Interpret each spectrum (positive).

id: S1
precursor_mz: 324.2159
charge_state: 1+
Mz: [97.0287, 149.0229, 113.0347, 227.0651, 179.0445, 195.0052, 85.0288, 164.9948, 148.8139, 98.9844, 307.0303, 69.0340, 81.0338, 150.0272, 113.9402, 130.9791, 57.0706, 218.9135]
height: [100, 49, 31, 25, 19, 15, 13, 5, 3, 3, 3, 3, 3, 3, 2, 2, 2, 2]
Tentatively Dipentyl phthalate, CCCCCOC(=O)c1ccccc1C(=O)OCCCCC or a related isomer (C18H26O4, [M+NH4]+). Retention 3.1 min.
Peak formulas, by exact mass: 85.0288 C4H5O2+; 97.0287 C5H5O2+; 149.0229 C8H5O3+
Possible structures for C18H26O4 [M+NH4]+ (probability): Dipentyl phthalate, CCCCCOC(=O)c1ccccc1C(=O)OCCCCC: 37%; Monoisodecyl phthalate, CC(C)CCCCCCCOC(=O)c1ccccc1C(=O)O: 6%; Diisopentyl phthalate, CC(C)CCOC(=O)c1ccccc1C(=O)OCCC(C)C: 5%; CCC(C)COC(=O)c1ccccc1C(=O)OCC(C)CC: 4%; other: 48%

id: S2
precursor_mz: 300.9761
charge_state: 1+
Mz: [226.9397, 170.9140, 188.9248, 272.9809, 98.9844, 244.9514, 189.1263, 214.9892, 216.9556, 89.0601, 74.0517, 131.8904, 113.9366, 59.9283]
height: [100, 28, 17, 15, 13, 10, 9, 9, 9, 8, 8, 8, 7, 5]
Likely inorganic or metal-containing ion. Retention 2.7 min.

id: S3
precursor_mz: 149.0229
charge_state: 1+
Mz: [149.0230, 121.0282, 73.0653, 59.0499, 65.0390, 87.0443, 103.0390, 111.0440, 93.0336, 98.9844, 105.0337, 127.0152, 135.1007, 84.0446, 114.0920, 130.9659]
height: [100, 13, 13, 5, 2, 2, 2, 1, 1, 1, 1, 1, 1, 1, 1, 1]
Ion formula C8H5O3+; adduct and structure open. Retention 3.0 min.

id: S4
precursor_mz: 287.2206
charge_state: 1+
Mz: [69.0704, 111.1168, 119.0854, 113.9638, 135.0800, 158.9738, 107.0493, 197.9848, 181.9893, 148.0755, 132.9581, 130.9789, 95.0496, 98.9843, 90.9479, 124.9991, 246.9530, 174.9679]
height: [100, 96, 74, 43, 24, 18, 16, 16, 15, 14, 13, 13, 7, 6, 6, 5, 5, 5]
[M+H]+ of C16H30O4, probably 2,2,4-Trimethyl-1,3-pentadienol diisobutyrate, CC(C)C(=O)OCC(C)(C)C(OC(=O)C(C)C)C(C)C. Likely class: Carboxylic acids and derivatives. Retention 3.1 min.
Peak formulas, by exact mass: 69.0704 C5H9+; 95.0496 C6H7O+; 107.0493 C7H7O+; 111.1168 C8H15+; 119.0854 C9H11+; 135.0800 C9H11O+
Possible structures for C16H30O4 [M+H]+ (probability): 2,2,4-Trimethyl-1,3-pentadienol diisobutyrate, CC(C)C(=O)OCC(C)(C)C(OC(=O)C(C)C)C(C)C: 80%; other: 20%

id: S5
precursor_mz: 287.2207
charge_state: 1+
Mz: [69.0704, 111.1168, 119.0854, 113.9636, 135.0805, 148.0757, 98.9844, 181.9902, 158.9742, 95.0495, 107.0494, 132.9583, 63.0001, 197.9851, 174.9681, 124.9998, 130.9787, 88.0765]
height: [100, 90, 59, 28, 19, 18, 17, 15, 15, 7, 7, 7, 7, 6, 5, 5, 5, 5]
[M+H]+ of C16H30O4, probably 2,2,4-Trimethyl-1,3-pentadienol diisobutyrate, CC(C)C(=O)OCC(C)(C)C(OC(=O)C(C)C)C(C)C. Likely class: Carboxylic acids and derivatives. Retention 2.8 min.
Peak formulas, by exact mass: 69.0704 C5H9+; 95.0495 C6H7O+; 107.0494 C7H7O+; 111.1168 C8H15+; 119.0854 C9H11+; 135.0805 C9H11O+
Possible structures for C16H30O4 [M+H]+ (probability): 2,2,4-Trimethyl-1,3-pentadienol diisobutyrate, CC(C)C(=O)OCC(C)(C)C(OC(=O)C(C)C)C(C)C: 80%; other: 20%

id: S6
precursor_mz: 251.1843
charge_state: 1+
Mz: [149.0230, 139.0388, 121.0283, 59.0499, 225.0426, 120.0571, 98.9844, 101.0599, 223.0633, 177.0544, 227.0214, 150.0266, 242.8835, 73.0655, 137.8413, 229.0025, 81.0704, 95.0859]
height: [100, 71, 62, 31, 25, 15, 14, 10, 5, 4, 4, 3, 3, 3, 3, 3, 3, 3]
Best ion formula, uncertain: C12H27O5+. The call may need more than this one scan. Much of the strong signal is not assigned to this ion. Retention 3.2 min.

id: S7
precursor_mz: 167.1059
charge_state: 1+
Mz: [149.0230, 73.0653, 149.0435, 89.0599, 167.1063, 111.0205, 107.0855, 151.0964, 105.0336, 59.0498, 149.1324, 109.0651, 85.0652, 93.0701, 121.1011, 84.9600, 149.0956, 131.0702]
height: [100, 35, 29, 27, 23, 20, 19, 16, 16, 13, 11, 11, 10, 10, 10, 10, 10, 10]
C10H15O2+; most likely C10H14O2 as [M+H]+. No structure assigned. Retention 3.1 min.

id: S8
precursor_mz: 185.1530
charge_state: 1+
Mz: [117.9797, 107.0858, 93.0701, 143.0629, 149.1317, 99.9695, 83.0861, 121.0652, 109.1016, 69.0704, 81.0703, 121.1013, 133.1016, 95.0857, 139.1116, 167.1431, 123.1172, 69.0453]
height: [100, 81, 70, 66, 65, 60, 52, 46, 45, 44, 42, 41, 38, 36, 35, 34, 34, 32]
C11H21O2+; most likely C11H20O2 as [M+H]+. No structure assigned. Retention 2.8 min.
Peak formulas, by exact mass: 69.0704 C5H9+; 81.0703 C6H9+; 83.0861 C6H11+; 93.0701 C7H9+; 95.0857 C7H11+; 107.0858 C8H11+; 109.1016 C8H13+; 121.1013 C9H13+; 123.1172 C9H15+; 133.1016 C10H13+; 139.1116 C9H15O+; 149.1317 C11H17+; 167.1431 C11H19O+

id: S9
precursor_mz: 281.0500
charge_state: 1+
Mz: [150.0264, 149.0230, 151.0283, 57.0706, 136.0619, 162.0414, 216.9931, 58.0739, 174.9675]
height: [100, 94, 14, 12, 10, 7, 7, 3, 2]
Small ions: 57.0706 C4H9+. Retention 2.8 min.

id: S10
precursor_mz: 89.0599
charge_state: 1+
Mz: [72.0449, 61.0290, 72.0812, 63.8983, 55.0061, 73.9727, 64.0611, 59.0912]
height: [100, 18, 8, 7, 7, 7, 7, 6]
Ion formula C4H9O2+; adduct and structure open. A better scan would help confirm this. Much of the strong signal is not assigned to this ion. Retention 2.7 min.

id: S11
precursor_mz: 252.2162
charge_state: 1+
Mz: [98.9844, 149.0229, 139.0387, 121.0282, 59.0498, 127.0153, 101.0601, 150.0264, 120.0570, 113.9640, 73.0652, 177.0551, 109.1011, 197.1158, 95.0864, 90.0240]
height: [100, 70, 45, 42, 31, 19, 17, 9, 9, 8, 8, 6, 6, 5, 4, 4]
Best ion formula, uncertain: C12H30NO4+. The call may need more than this one scan. Much of the strong signal is not assigned to this ion. Retention 2.8 min.

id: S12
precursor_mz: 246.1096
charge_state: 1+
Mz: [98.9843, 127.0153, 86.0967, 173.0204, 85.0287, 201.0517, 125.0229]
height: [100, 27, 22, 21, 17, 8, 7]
Tentative formulas, best first: C7H21NO6P+ (85% of fragment height). Small ions: 86.0967 C5H12N+, 85.0287 C4H5O2+. Often a marker: 86.0967 (leucine or isoleucine immonium); isomers are possible. Retention 2.8 min.

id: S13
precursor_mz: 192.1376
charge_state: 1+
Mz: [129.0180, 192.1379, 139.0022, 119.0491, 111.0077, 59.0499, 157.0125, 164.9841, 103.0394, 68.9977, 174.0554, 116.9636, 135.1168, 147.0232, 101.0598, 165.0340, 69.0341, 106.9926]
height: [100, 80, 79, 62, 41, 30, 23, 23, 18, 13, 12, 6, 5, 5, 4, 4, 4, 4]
Best ion formula, uncertain: C12H18NO+. Much of the strong signal is not assigned to this ion. Retention 3.1 min.

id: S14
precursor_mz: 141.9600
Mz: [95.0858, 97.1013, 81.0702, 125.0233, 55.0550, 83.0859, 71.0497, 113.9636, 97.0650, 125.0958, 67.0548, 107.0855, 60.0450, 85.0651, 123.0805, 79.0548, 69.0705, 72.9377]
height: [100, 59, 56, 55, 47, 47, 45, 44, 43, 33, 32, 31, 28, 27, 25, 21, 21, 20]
Unknown. Retention 3.0 min.

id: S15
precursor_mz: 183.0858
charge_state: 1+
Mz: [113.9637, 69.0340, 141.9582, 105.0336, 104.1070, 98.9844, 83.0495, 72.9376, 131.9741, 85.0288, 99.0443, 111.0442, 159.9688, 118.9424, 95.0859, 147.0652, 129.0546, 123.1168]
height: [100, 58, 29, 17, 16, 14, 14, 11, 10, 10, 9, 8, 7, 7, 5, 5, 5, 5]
Ion formula C6H15O6+; adduct and structure open. Much of the strong signal is not assigned to this ion. Retention 3.0 min.

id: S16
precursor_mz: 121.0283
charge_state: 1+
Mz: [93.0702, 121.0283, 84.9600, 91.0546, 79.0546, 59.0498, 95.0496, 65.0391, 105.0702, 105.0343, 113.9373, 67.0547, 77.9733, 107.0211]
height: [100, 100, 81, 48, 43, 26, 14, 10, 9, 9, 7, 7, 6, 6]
Best ion formula, uncertain: C7H5O2+. A better scan would help confirm this. Much of the strong signal is not assigned to this ion. Retention 3.1 min.

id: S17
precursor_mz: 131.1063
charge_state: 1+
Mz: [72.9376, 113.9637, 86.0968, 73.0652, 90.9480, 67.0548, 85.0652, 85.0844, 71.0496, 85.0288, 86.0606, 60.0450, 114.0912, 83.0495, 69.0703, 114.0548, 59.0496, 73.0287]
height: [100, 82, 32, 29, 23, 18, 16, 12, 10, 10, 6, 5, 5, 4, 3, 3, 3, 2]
Losses from the precursor: C2H6O to 85.0652. Small ions: 86.0968 C5H12N+, 86.0606 C4H8NO+, 85.0652 C5H9O+, 73.0652 C4H9O+, 71.0496 C4H7O+, 60.0450 C2H6NO+. Often a marker: 86.0968 (leucine or isoleucine immonium); isomers are possible. Retention 2.9 min.

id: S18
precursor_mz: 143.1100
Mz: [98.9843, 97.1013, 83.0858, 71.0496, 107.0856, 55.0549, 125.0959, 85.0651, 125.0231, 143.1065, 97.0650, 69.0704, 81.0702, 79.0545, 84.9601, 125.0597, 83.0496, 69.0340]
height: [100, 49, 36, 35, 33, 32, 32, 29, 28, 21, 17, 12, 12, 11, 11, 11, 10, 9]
Unknown. Retention 2.7 min.

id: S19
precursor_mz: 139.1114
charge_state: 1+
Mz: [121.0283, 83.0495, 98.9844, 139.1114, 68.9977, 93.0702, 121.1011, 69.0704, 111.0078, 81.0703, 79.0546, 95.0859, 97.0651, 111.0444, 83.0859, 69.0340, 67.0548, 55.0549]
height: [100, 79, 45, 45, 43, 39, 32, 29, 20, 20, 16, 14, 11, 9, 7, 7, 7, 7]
C9H15O+; most likely C9H14O as [M+H]+. No structure assigned. Retention 2.8 min.
Peak formulas, by exact mass: 55.0549 C4H7+; 67.0548 C5H7+; 69.0340 C4H5O+; 69.0704 C5H9+; 79.0546 C6H7+; 81.0703 C6H9+; 83.0495 C5H7O+; 83.0859 C6H11+; 93.0702 C7H9+; 95.0859 C7H11+; 97.0651 C6H9O+; 121.1011 C9H13+; 139.1114 precursor
Possible structures for C9H14O [M+H]+ (probability): Isophorone, CC1=CC(=O)CC(C)(C)C1: 4%; 7-methylocta-1,6-dien-3-one, C=CC(=O)CCC=C(C)C: 4%; Trans,cis-2,6-Nonadienal, CCC=CCCC=CC=O: 3%; other: 89%

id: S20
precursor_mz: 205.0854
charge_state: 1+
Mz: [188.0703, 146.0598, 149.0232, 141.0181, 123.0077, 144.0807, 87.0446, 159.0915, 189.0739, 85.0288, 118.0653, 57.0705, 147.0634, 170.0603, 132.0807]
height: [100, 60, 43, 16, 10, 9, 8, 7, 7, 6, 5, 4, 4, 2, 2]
Best ion formula, uncertain: C12H13O3+. A better scan would help confirm this. Much of the strong signal is not assigned to this ion. Retention 2.9 min.

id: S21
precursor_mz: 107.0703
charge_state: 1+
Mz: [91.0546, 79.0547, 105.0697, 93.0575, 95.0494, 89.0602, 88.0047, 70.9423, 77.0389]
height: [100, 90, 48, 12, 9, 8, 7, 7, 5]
Ion formula C4H11O3+; adduct and structure open. A better scan would help confirm this. Much of the strong signal is not assigned to this ion. Retention 2.9 min.

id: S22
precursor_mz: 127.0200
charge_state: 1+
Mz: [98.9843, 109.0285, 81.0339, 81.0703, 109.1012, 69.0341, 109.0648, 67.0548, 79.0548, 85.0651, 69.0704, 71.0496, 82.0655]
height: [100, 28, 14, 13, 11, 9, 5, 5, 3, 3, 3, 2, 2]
Small ions: 81.0339 C5H5O+, 69.0341 C4H5O+. Retention 3.2 min.

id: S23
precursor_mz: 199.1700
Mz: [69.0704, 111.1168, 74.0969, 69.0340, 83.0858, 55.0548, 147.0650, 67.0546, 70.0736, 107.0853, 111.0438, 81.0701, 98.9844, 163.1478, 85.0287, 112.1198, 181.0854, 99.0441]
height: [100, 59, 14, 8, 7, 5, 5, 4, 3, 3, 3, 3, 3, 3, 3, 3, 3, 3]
C12H23O2+; most likely C12H22O2 as [M+H]+. No structure assigned. Retention 3.1 min.
Peak formulas, by exact mass: 55.0548 C4H7+; 67.0546 C5H7+; 69.0340 C4H5O+; 69.0704 C5H9+; 83.0858 C6H11+; 111.1168 C8H15+

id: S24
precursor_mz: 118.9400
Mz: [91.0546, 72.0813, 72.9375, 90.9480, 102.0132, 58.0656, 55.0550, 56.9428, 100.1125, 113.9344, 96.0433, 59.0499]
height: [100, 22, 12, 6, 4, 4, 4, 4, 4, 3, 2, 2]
No confident match or formula. Retention 3.2 min.

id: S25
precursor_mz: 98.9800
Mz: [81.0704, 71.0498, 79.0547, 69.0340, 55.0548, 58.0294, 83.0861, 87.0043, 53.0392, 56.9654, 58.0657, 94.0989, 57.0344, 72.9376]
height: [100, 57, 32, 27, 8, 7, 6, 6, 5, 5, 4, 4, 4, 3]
Unknown. Retention 3.2 min.

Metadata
Organisms in the study include: Bacteria, Fungi
Instrument: Q Exactive Plus
Setting: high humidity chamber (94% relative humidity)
Material: building material coupon swab
Project: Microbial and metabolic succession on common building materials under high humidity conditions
